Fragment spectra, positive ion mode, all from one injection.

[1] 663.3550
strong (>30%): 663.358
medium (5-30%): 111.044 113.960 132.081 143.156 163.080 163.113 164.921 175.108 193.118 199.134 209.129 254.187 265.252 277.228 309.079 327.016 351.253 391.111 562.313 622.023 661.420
Ion formula C30H56NaO14+; adduct and structure open. Another ion of the same compound would help confirm this. Retention time: 338 s.

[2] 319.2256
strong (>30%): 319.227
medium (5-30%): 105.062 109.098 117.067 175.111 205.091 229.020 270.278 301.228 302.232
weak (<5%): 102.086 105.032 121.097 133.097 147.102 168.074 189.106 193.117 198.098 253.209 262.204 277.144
Tentative composition C20H31O3+. Retention time: 340 s.

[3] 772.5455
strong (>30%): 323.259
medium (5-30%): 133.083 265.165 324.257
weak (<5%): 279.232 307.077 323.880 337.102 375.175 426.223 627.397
Tentative composition C42H79NO9P+. Confidence 0.58. Retention time: 335 s.
Fragment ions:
265.165 = C12H25O6+
279.232 = C18H31O2+
323.259 = C20H35O3+
426.223 = C18H37NO8P+
627.397 = C34H60O8P+

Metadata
Organism or sample type: Actinomycetes
Preparation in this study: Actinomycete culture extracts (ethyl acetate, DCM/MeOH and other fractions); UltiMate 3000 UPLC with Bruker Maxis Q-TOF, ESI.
Project: T ISH SEVEN STRAIN MODELLING
Repository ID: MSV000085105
